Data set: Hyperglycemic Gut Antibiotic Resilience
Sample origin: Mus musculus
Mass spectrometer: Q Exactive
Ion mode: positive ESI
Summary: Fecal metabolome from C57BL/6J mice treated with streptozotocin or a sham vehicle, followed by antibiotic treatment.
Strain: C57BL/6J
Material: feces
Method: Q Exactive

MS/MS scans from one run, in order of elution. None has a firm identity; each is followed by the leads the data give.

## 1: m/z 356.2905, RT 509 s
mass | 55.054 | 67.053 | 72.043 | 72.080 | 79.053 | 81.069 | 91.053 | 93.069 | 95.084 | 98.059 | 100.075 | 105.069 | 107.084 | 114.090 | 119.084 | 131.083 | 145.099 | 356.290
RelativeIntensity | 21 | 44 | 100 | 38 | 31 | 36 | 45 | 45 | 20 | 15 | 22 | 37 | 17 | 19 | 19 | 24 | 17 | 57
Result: Fragments with one fitting formula: 67.053 C5H7+, 55.054 C4H7+. No formula scored well. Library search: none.

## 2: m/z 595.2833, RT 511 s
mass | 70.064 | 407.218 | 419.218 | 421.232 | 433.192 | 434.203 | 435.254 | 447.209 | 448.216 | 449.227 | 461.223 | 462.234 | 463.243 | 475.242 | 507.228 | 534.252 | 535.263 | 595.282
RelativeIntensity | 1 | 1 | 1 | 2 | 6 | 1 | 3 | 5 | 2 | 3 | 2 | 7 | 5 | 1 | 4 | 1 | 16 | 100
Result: Ion formula probably C35H37N4O5+. What was isolated is the M+2 isotope of that ion.

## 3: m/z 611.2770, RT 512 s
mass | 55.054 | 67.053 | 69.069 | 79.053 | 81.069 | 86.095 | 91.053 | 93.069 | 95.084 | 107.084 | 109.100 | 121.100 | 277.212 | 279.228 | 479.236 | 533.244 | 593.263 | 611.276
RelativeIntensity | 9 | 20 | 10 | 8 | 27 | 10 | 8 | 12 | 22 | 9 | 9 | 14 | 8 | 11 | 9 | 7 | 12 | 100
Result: Precursor loses C5H8O4 to 479.236. Fragments with one fitting formula: 67.053 C5H7+, 55.054 C4H7+. No formula scored well. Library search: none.

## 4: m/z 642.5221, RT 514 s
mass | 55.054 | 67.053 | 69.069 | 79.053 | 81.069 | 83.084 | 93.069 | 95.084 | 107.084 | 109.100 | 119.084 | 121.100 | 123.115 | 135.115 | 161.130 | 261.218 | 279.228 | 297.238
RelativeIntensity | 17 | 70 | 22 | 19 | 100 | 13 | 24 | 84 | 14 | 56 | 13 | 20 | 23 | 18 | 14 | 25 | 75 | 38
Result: Fragments with one fitting formula: 69.069 C5H9+, 67.053 C5H7+, 55.054 C4H7+. No formula scored well. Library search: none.

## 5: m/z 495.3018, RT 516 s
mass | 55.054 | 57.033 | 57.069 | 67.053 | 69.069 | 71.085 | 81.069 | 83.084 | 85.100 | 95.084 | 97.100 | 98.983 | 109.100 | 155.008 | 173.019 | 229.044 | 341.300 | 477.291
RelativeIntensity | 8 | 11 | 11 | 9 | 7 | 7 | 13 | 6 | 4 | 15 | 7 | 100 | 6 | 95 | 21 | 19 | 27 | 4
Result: Fragments with one fitting formula: 71.085 C5H11+, 67.053 C5H7+, 57.069 C4H9+, 57.033 C3H5O+, 55.054 C4H7+. No formula scored well. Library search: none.

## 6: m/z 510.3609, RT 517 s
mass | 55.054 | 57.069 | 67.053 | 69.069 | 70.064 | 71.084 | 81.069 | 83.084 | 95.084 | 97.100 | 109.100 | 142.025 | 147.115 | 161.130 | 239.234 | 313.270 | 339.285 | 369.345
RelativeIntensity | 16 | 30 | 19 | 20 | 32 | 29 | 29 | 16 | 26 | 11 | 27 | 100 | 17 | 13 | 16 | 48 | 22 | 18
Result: Fragments with one fitting formula: 69.069 C5H9+, 67.053 C5H7+, 57.069 C4H9+, 55.054 C4H7+. No formula scored well. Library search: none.

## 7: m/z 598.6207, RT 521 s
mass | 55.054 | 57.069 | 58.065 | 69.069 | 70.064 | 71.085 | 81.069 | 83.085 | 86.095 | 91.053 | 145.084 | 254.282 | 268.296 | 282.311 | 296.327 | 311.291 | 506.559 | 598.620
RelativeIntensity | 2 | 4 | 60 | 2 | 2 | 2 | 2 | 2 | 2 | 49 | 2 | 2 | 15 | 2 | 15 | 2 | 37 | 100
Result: Fragments with one fitting formula: 58.065 C3H8N+, 57.069 C4H9+. No formula scored well. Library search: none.

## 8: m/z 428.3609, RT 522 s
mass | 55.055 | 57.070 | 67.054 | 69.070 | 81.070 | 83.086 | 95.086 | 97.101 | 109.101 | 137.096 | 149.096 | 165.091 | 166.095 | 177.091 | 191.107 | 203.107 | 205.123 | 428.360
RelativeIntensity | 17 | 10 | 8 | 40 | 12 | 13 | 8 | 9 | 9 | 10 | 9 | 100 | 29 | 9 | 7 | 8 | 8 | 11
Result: C29H47O2+; most likely C29H46O2 as [M+H]+. No structure assigned. Class: Prenol lipids. What was isolated is the M+1 isotope of that ion.

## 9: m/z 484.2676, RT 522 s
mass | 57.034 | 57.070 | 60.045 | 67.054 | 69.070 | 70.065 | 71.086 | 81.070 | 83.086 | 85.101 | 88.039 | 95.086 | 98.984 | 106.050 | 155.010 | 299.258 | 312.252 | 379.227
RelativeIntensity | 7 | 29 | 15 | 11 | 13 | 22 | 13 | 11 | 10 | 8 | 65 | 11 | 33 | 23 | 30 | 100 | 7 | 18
ann | C3H5O+ | C4H9+ | C2H6NO+ | C5H7+ | C5H9+ | C4H8N+ | C5H11+ | C6H9+ | C6H11+ | C6H13+ | C3H6NO2+ | C7H11+ | H4O4P+ | C3H8NO3+ | C3H8O5P+ | C18H35O3+ | C18H34NO3+ | -
Result: A weak lead: LPS 15:0, C21H42NO9P, [M+H]+.

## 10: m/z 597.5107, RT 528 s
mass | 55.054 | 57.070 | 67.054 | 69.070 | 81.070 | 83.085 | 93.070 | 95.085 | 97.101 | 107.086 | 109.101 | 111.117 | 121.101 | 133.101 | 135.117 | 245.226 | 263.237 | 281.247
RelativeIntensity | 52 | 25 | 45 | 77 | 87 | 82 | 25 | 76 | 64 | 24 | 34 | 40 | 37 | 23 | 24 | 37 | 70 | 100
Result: Fragments with one fitting formula: 135.117 C10H15+, 133.101 C10H13+, 121.101 C9H13+, 111.117 C8H15+, 109.101 C8H13+, 107.086 C8H11+, 97.101 C7H13+, 95.085 C7H11+, 93.070 C7H9+, 83.085 C6H11+, 81.070 C6H9+, 69.070 C5H9+, 67.054 C5H7+, 57.070 C4H9+, 55.054 C4H7+. No formula scored well. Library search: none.

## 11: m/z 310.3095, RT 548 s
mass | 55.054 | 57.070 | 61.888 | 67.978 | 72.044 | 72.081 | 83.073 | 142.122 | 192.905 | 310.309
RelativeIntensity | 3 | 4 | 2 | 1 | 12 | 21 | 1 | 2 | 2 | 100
ann | C4H7+ | C4H9+ | - | - | C3H6NO+ | C4H10N+ | - | C8H16NO+ | - | precursor
Result: [M+H]+ of C20H39NO; probably 1-Hexadecanoylpyrrolidine, CCCCCCCCCCCCCCCC(=O)N1CCCC1 or a near isomer. Class: Pyrrolidines.
Ranked candidates for C20H39NO [M+H]+: 71% 1-Hexadecanoylpyrrolidine, CCCCCCCCCCCCCCCC(=O)N1CCCC1 | 29% none of these

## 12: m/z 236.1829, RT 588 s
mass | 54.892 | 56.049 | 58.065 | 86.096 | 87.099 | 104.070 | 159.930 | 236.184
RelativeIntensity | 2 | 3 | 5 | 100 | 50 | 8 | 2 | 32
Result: No formula scored well. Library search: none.
